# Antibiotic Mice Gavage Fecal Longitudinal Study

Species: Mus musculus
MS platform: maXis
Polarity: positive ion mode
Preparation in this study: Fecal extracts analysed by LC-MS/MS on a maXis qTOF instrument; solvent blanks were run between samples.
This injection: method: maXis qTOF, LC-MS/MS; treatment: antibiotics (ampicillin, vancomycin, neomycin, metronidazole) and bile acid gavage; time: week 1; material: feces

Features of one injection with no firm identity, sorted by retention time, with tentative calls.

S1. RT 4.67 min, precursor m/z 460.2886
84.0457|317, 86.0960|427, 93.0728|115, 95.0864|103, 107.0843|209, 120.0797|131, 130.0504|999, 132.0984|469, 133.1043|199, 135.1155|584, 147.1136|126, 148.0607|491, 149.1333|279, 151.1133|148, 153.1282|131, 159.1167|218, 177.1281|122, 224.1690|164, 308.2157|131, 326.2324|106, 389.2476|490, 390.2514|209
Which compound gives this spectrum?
Best ion formula, uncertain: C23H42NO8+. This scan alone may not settle the call.

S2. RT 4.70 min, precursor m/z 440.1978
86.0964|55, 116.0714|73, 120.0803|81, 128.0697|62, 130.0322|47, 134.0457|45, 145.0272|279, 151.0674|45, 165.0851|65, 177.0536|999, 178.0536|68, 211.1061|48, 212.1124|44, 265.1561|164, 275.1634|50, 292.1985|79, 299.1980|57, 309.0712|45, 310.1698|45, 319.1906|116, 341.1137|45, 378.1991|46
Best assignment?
By mass alone: 120.0803 C8H10N+, 86.0964 C5H12N+.

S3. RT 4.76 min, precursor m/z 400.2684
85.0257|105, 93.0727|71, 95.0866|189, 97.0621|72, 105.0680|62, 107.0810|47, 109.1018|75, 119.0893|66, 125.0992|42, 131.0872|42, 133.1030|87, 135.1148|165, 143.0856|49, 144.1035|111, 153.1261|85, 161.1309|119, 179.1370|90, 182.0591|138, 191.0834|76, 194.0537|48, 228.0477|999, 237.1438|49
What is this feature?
Best ion formula, uncertain: C21H38NO6+. Much of the strong signal is not assigned to this ion.

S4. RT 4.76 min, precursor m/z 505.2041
95.0866|65, 102.0532|67, 121.1069|71, 133.1004|64 = C10H13+, 147.1185|73, 156.0771|65, 192.1877|99, 199.0203|105 = C6H8NaO6+, 201.1305|97, 223.0748|63 = C15H11O2+, 254.1613|68, 267.0460|85 = C10H12NaO7+, 287.0817|89, 288.0910|63, 298.1438|66, 313.1681|70, 329.1293|74, 329.1727|999, 330.1712|86, 363.1533|95, 421.2627|69, 505.2022|235 = C24H34NaO10+ precursor
What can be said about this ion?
Best ion formula, uncertain: C24H34NaO10+.

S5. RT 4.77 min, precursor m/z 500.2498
93.0732|50, 123.0793|95 = C8H11O+, 136.0778|57, 141.0210|58, 142.0227|76, 147.0463|82, 151.0416|56, 151.0742|999 = C9H11O2+, 152.0786|210, 154.1589|63 = C10H20N+, 159.0297|50, 163.0727|67, 173.1315|52 = C13H17+, 175.0748|112 = C11H11O2+, 189.0937|72, 191.1052|416 = C12H15O2+, 193.1223|57 = C12H17O2+, 203.1041|68, 271.1695|131 = C18H23O2+, 289.1821|250 = C21H23N+•, 372.1927|69, 391.0688|53
Best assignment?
Best ion formula, uncertain: C24H38NO10+. This scan alone may not settle the call.

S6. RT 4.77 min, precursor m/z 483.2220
141.0186|69 = C6H5O4+, 151.0757|999 = C9H11O2+, 152.0784|120, 175.0753|130 = C11H11O2+, 177.0924|49, 191.1069|169 = C12H15O2+, 203.1069|42 = C13H15O2+, 217.0841|78 = C13H13O3+, 247.0942|48, 289.1801|78 = C18H25O3+
Annotation?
Best ion formula, uncertain: C24H35O10+. Another ion of the same compound would help confirm this.

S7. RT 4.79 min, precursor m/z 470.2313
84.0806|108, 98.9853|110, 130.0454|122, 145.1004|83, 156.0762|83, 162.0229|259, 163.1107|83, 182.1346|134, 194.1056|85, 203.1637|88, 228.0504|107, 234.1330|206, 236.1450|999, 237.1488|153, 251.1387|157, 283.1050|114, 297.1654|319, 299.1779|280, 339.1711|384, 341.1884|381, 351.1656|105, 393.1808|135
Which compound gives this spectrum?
Mass differences fit C5H7NO3 to 341.1884. By mass alone: 156.0762 C6H10N3O2+, 145.1004 C11H13+, 84.0806 C5H10N+.

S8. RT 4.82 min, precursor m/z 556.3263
103.0564|63 = C5H11S+, 116.0692|144 = C5H10NO2+, 120.0797|439 = C8H10N+, 135.0539|83, 147.1124|72, 148.0018|62, 159.1143|104, 162.0542|886 = C9H8NO2+, 163.0590|132, 215.0914|66 = C10H15O5+, 227.0981|71, 231.1126|999, 232.1120|141, 237.1616|78 = C18H21+, 247.1449|222, 248.1428|71 = C18H18N+, 263.1383|116, 275.1406|245 = C20H19O+, 377.2853|63 = C24H41OS+, 378.2862|80, 395.2917|62 = C27H39O2+, 457.3332|90 = C26H49O4S+ (C3HNO3 lost)
Annotation?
Best ion formula, uncertain: C29H50NO7S+. This scan alone may not settle the call.

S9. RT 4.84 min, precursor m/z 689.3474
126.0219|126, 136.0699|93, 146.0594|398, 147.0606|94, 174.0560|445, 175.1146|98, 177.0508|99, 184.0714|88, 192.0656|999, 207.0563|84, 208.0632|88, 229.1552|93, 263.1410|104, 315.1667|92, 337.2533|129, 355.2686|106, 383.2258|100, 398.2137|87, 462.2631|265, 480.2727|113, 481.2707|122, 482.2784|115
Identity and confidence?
Unassigned.

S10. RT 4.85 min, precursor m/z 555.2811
93.0726|103, 95.0834|169, 103.0562|108, 116.0716|270, 120.0787|290, 136.0384|109 = C7H6NO2+, 162.0296|107 = C7H4N3O2+, 162.0550|882 = C9H8NO2+, 163.0580|152, 180.0620|192, 187.1463|106, 191.1441|120, 207.1494|125 = C12H19N2O+, 219.1498|127, 231.1116|999 = C13H15N2O2+, 232.1094|147 = C14H16O3+•, 236.1554|102 = C18H20+•, 247.1435|226 = C14H19N2O2+, 255.2066|104 = C14H27N2O2+, 263.1434|148 = C19H19O+, 275.1350|132, 457.3235|109
What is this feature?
Ion C29H39N4O7+, likely [M+H]+ of C29H38N4O7; structure open. This scan alone may not settle the call.
Ranked candidates for C29H38N4O7 [M+H]+: CC(C)CC(N)C(=O)NC(C(=O)NC(Cc1ccccc1)C(=O)N1CCCC1C(=O)O)C(O)c1ccc(O)cc1 (in silico), p=0.10 | something else, p=0.90

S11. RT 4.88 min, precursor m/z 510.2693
113.0243|73, 116.0716|58, 120.0777|103, 121.1004|64 = C9H13+, 133.1022|78, 136.1182|53, 145.0996|111 = C11H13+, 157.1003|231 = C12H13+, 166.0960|53, 171.1159|999 = C13H15+, 172.1106|100 = C12H14N+, 173.1277|80, 183.1160|129 = C14H15+, 205.1426|60 = C10H21O4+, 208.0353|51, 211.1483|53 = C16H19+, 253.1892|301, 254.2070|125, 269.1837|67, 277.2166|52 = C18H29O2+, 299.1996|698 = C20H27O2+, 300.1978|95
What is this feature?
Ion C26H40NO9+, likely [M+NH4]+ of C26H36O9; structure open.

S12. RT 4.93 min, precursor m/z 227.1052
95.0526|66, 103.0525|74, 115.0551|66, 121.0675|94, 128.0649|121, 135.0453|60, 136.0438|64, 141.0643|112, 152.0610|315 = C12H8+•, 155.0850|125 = C12H11+ (C3H4O2 lost), 165.0694|999 = C13H9+ (C2H6O2 lost), 166.0730|486, 167.0843|187 = C13H11+ (C2H4O2 lost), 176.0603|212, 177.0667|119, 178.0739|116, 179.0856|105 = C14H11+ (CH4O2 lost), 181.0583|127, 183.0804|128 = C13H11O+ (C2H4O lost), 194.0746|66, 197.0557|70, 211.0812|108
What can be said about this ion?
Tentatively Pinosylvin methyl ether, COc1cc(O)cc(C=Cc2ccccc2)c1 (C15H14O2, [M+H]+). Class: Stilbenes. This scan alone may not settle the call.
Ranked candidates for C15H14O2 [M+H]+: Pinosylvin methyl ether, COc1cc(O)cc(C=Cc2ccccc2)c1, p=0.56 | 5-methoxy-2-[(E)-2-phenylethenyl]phenol, COc1ccc(C=Cc2ccccc2)c(O)c1, p=0.05 | something else, p=0.39

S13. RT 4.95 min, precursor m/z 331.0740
95.0859|60, 105.0713|46, 166.0627|63, 167.0696|44 = C9H11O3+, 182.0569|136 = C9H10O4+•, 184.0772|59, 194.0594|108 = C13H8NO+, 228.0467|999 = C13H10NOS+, 229.0494|193, 230.0474|54
Best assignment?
Best ion formula, uncertain: C16H15N2O4S+.

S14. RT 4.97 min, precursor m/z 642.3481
120.0817|74, 135.0814|51, 136.0801|70, 171.0787|85, 177.0525|70, 219.1181|55, 276.2022|52, 287.2003|52 = C19H27O2+, 293.2148|60, 305.2062|439, 306.2222|128, 307.2224|55, 334.1325|60 = C10H24NO11+, 348.2324|52 = C24H30NO+, 352.1539|80 = C21H22NO4+, 407.2473|100, 456.2424|52 = C19H38NO11+, 466.3141|999 = C26H44NO6+, 467.3171|305, 468.3320|85 = C26H46NO6+, 490.2908|54, 642.3553|222
Best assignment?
Ion C32H52NO12+, likely [M+H]+ of C32H51NO12; structure open. This scan alone may not settle the call.
Ranked candidates for C32H51NO12 [M+H]+: C[N+](C)(C)CC(CC(=O)[O-])OC(=O)CCCCCCCCCCCCc1cc(O)cc(OC2OC(C(=O)O)C(O)C(O)C2O)c1 (in silico), p=0.12 | something else, p=0.88

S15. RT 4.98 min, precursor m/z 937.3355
207.0593|51 = C6H11N2O6+, 299.1369|355 = C17H19N2O3+, 300.1393|96, 311.2247|46, 458.1739|41, 464.2933|48, 475.1678|999, 476.1706|262, 477.1705|54
Best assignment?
[M+H]+ of C45H52N4O18; a weak lead is Bilirubin diglucuronide, C=CC1=C(C)C(=Cc2[nH]c(Cc3[nH]c(C=C4NC(=O)C(C)=C4C=C)c(C)c3CCC(=O)OC3OC(C(=O)O)C(O)C(O)C3O)c(CCC(=O)OC3OC(C(=O)O)C(O)C(O)C3O)c2C)NC1=O or something close to it. Class: Tetrapyrroles and derivatives.
Ranked candidates for C45H52N4O18 [M+H]+: Bilirubin diglucuronide, C=CC1=C(C)C(=Cc2[nH]c(Cc3[nH]c(C=C4NC(=O)C(C)=C4C=C)c(C)c3CCC(=O)OC3OC(C(=O)O)C(O)C(O)C3O)c(CCC(=O)OC3OC(C(=O)O)C(O)C(O)C3O)c2C)NC1=O, p=0.30 | C=CC1=C(C)C(OC(=O)C2OC(O)C(O)C(O)C2O)=NC1=Cc1[nH]c(Cc2[nH]c(C=C3N=C(OC(=O)C4OC(O)C(O)C(O)C4O)C(C=C)=C3C)c(C)c2CCC(=O)O)c(CCC(=O)O)c1C, p=0.04 | something else, p=0.66
